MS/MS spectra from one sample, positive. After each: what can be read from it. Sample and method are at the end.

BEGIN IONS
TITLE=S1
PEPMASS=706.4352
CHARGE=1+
110.0194 30
128.0311 80 C3H7NNaO3+
182.0358 8
195.1078 11
197.0510 26
211.0721 20
215.0595 14
241.0399 22
241.0730 17
241.1135 33
298.0930 9
306.1971 17 C20H24N3+
308.2214 9
324.1533 14
327.1962 10
328.1440 12
332.2384 8
347.2277 27
348.2420 10
354.1270 9
355.1932 11
363.2237 14
375.2287 24
376.2219 32
393.2333 100
394.2346 17
408.2327 9
416.2478 14
434.2601 37
436.2376 10
450.2590 17
462.2543 28
463.2607 11
480.2609 65
481.2630 18
482.2558 15
END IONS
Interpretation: Likely formula C34H61N5O9 ([M+Na]+, ion C34H61N5NaO9+). Another ion of the same compound would help confirm this. Confidence 0.86. Retention time: 151 s.

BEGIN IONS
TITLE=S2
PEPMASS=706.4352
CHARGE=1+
82.0278 20 C4H4NO+
97.0330 15
128.0292 73
141.0645 13
195.1065 16 C5H15N4O4+
197.0489 18
211.0638 39
223.1073 14
241.0387 31
241.0728 19
241.1121 68 C6H17N4O6+
242.1073 17 C5H16N5O6+
298.1916 12 C18H24N3O+
307.1980 13
324.1453 18
331.2263 19
347.2249 26
354.2122 13
375.2252 39
376.2148 17
393.2344 100
394.2397 29
395.2280 12
404.2409 19
406.2192 11
416.2421 13
418.2228 41
432.2402 14
434.2577 39
435.2570 14
450.2473 18
462.2479 18
463.2562 13 C23H35N4O6+
480.2672 84
481.2599 38
548.3356 12
END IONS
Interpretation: Likely formula C34H61N5O9 ([M+Na]+, ion C34H61N5NaO9+). Another ion of the same compound would help confirm this. Confidence 0.86. Retention time: 151 s.

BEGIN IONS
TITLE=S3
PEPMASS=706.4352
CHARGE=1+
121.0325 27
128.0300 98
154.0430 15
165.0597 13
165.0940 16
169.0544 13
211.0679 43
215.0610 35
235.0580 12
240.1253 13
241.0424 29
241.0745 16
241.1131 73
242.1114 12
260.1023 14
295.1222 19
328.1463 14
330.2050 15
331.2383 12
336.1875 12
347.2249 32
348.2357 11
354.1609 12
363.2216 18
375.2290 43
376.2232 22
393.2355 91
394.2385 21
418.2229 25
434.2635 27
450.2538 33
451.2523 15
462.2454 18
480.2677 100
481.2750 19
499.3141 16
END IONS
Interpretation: Likely formula C34H61N5O9 ([M+Na]+, ion C34H61N5NaO9+). Another ion of the same compound would help confirm this. Confidence 0.80. Retention time: 152 s.

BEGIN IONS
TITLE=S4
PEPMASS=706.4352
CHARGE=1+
128.0291 63
165.0586 23
195.1091 26
197.0502 29
208.0923 23
210.1179 21 C5H16N5O4+
211.0636 22
211.1004 47
212.0541 23
215.0545 21
223.0308 20
241.0404 41
241.0750 25
241.1131 91
243.1133 17
262.0760 30
266.2060 20
295.1207 28
308.1058 23
313.1277 24
347.2271 37
354.1551 33
354.1958 22
363.2190 38
375.2202 37
376.2297 63
393.2292 100
394.2329 37
400.2475 24
434.2547 39
437.2375 24
462.2427 25
462.2597 23
463.2715 44
480.2664 46
547.3328 34
END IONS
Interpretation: Likely formula C34H61N5O9 ([M+Na]+, ion C34H61N5NaO9+). Another ion of the same compound would help confirm this. Confidence 0.85. Retention time: 152 s.

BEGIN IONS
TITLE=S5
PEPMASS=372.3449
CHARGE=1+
55.0560 4
56.0482 3
57.0340 6 C3H5O+
57.0691 100 C4H9+
58.0737 3
70.0637 17 C4H8N+
72.0420 8
73.0272 15 C3H5O2+
80.0475 5
87.0443 3
91.0547 3
98.0914 3
101.0589 3
103.0566 3
105.0686 5 C8H9+
109.0860 9
123.0134 6
128.0495 3
129.0921 13 C7H13O2+
130.0685 2
130.0908 3
146.0915 2
154.0606 5
157.0639 8
164.9247 2
168.0746 4
171.0887 7
172.0912 5
181.0757 11
182.0822 7
185.1169 2
199.0356 2
204.1353 5
214.0604 2
245.1057 5
256.1369 7
END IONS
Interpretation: Tentative composition C22H46NO3+. Confidence 0.57. Retention time: 160 s.

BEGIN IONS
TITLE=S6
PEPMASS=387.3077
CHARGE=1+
55.0533 30 C4H7+
56.0580 6
57.0324 100 C3H5O+
57.0694 28 C4H9+
58.0362 4
59.0771 4
67.0531 9 C5H7+
69.0694 5 C5H9+
75.0434 10 C3H7O2+
77.0374 11 C6H5+
79.0530 3
81.0684 21 C6H9+
91.0487 5
92.0545 8
93.0555 9 C3H9O3+
96.0915 3
105.0724 5
106.0506 4
107.0595 7
115.0500 4
129.0704 3
134.0901 3
155.0805 5
167.0703 3
168.0743 8
173.0967 4 C12H13O+
182.0966 3
184.1044 17
185.0158 7
192.0862 6
198.1229 4
217.0862 3
300.1339 5
301.1541 3
340.1999 6
342.2038 6
END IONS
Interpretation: Likely formula C22H42O5 ([M+H]+, ion C22H43O5+). This scan alone may not settle the call. Confidence 0.89. Retention time: 161 s.

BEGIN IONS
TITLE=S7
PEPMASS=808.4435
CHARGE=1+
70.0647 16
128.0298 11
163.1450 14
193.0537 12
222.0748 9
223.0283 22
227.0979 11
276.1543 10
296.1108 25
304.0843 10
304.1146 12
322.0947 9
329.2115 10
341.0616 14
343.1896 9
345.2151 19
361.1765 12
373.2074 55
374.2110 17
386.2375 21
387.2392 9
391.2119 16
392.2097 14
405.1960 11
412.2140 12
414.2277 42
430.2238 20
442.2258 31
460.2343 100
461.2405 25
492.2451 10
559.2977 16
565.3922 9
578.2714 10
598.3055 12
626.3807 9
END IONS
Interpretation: Low-mass fragments fit 70.0647 C4H8N+. Possible markers: 70.0647 (proline immonium). No confident formula. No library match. Retention time: 161 s.

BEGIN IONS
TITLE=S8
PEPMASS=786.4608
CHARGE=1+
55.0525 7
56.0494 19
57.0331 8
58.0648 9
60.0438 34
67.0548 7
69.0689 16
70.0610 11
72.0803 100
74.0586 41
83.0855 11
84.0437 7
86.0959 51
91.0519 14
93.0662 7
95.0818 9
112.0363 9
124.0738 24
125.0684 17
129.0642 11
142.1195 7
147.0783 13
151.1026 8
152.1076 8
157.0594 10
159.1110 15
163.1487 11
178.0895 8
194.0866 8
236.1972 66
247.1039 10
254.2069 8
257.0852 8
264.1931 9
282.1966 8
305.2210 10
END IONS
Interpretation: Low-mass fragments fit 163.1487 C12H19+, 86.0959 C5H12N+, 83.0855 C6H11+, 74.0586 C3H8NO+, 72.0803 C4H10N+, 69.0689 C5H9+, 67.0548 C5H7+, 60.0438 C2H6NO+, 58.0648 C3H8N+, 57.0331 C3H5O+, 56.0494 C3H6N+, 55.0525 C4H7+. Possible markers: 86.0959 (leucine or isoleucine immonium). No confident formula. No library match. Retention time: 161 s.

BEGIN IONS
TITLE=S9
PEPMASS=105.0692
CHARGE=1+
50.0144 100
51.0210 60
52.0221 3
62.0127 22
63.0229 12 C5H3+
64.0280 8
76.0267 4
END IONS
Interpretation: The ion is C8H9+. This scan alone may not settle the call. Confidence 0.94. Retention time: 163 s.

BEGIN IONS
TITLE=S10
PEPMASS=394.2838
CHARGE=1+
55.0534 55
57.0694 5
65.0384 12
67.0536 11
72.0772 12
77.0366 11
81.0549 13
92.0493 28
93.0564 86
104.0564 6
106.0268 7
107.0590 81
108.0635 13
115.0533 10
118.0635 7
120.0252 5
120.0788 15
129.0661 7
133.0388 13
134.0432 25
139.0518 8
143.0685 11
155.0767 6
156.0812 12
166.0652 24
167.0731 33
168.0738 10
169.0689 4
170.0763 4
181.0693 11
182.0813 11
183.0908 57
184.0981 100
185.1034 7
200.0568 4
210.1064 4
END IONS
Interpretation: Low-mass fragments fit 92.0493 C6H6N+, 55.0534 C4H7+. No confident formula. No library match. Retention time: 164 s.

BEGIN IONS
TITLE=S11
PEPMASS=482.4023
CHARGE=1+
53.0379 9 C4H5+
55.0536 20 C4H7+
56.0236 2
57.0699 47 C4H9+
58.0746 26
67.0560 23
69.0689 9 C5H9+
71.0495 9 C4H7O+
71.0839 17 C5H11+
85.0617 4
89.0584 100
90.0616 19
91.0531 15 C7H7+
94.0619 4
97.1008 2
119.0461 12
134.0539 6
145.0476 3
156.0736 3
159.0852 8
168.0761 8
169.0573 3
185.1263 5
188.0645 6
219.0225 12
236.0686 4
239.1014 5
242.8318 7
247.1283 10
269.7480 4
281.1375 5
314.1595 6
316.1740 4
355.1186 15
372.1814 10
421.6540 9
END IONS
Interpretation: Likely formula C25H52O7 ([M+NH4]+, ion C25H56NO7+). Class: Organooxygen compounds. This scan alone may not settle the call. Confidence 0.83. Retention time: 164 s.
Ranked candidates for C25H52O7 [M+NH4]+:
- 0.06 CCCCCCCCCCCCCOCCOCCOCCOCCOCCOCCO
- 0.04 CC(C)CCCCCCCCCCOCCOCCOCCOCCOCCOCCO
- 0.03 CCCCCCCOCCOCCOCCOCCOCCOCCOCCCCCC
- 0.87 not listed

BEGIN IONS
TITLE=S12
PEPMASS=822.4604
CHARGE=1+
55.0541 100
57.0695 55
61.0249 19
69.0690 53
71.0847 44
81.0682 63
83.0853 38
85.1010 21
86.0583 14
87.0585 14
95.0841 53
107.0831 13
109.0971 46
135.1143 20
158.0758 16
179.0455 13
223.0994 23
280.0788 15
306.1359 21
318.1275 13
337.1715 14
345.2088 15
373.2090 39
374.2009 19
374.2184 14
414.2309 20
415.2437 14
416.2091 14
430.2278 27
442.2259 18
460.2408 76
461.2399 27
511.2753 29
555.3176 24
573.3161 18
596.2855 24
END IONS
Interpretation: Low-mass fragments fit 86.0583 C4H8NO+, 85.1010 C6H13+, 83.0853 C6H11+, 71.0847 C5H11+, 69.0690 C5H9+, 57.0695 C4H9+, 55.0541 C4H7+. No confident formula. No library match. Retention time: 165 s.

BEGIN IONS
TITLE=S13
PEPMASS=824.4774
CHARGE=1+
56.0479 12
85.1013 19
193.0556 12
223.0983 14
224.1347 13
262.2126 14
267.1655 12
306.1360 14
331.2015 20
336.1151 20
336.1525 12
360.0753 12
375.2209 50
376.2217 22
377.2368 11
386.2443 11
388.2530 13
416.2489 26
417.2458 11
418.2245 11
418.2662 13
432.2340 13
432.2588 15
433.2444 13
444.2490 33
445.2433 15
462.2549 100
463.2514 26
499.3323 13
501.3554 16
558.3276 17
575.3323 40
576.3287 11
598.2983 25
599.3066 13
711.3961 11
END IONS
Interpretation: Low-mass fragments fit 85.1013 C6H13+, 56.0479 C3H6N+. No confident formula. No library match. Retention time: 169 s.

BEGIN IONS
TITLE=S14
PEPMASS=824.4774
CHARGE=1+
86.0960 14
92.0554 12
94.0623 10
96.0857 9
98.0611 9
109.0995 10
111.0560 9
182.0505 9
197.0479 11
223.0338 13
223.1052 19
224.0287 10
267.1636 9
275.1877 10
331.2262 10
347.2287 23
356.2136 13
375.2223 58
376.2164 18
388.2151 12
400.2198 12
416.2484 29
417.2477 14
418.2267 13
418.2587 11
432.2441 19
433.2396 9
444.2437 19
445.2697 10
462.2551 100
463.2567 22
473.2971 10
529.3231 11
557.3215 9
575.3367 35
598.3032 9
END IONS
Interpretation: Low-mass fragments fit 111.0560 C5H7N2O+, 98.0611 C5H8NO+, 86.0960 C5H12N+. No confident formula. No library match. Retention time: 169 s.

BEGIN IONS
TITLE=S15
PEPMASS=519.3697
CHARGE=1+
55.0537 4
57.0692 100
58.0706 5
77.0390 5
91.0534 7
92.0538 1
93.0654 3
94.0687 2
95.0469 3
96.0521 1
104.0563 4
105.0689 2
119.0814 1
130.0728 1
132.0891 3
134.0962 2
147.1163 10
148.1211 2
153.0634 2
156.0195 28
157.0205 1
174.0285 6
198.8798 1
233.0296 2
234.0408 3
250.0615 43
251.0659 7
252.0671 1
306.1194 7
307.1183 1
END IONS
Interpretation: Low-mass fragments fit 77.0390 C6H5+, 57.0692 C4H9+. No confident formula. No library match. Retention time: 178 s.

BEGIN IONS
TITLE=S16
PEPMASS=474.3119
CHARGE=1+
52.0254 2
57.0692 100 C4H9+
58.0710 5
67.0509 2
77.0379 13 C6H5+
78.0409 3
91.0530 14 C7H7+
92.0513 2
93.0667 1
95.0471 5
105.0685 6 C8H9+
117.0673 3
119.0849 3
132.0940 2
133.0955 2
138.0098 1
145.0984 1
147.1155 4 C11H15+
148.1138 1
153.0715 2
156.0204 30
157.0229 1
159.1169 1
171.0788 1
174.0298 5 C6H9NO3P+
215.0260 3
250.0608 17 C12H13NO3P+
END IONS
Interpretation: Tentative composition C28H45NO3P+. Class: Benzene and substituted derivatives. Confidence 0.79. Retention time: 179 s.
Ranked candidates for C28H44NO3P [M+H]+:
- 0.15 CC(C)(C)c1ccc(OP(N)(=O)Oc2ccc(C(C)(C)C)cc2C(C)(C)C)c(C(C)(C)C)c1 (in silico)
- 0.85 not listed

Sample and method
Sample origin: Antarctic bacteria
MS platform: Agilent QTOF
Study design: Antarctic bacterial strains were grown in several culture media and exposed to elicitors (sodium nitroprusside, lipopolysaccharide, coculture) to activate silent secondary metabolite production. Ethyl acetate extracts were profiled by LC-QTOF-MS/MS and molecular networking, with uninoculated media as controls.
Sample metadata: treatment: lipopolysaccharide (LPS); medium: M2
Title: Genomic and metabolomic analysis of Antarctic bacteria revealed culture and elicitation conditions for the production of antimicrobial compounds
Tags: Metabolome, Antarctic, Bacteria
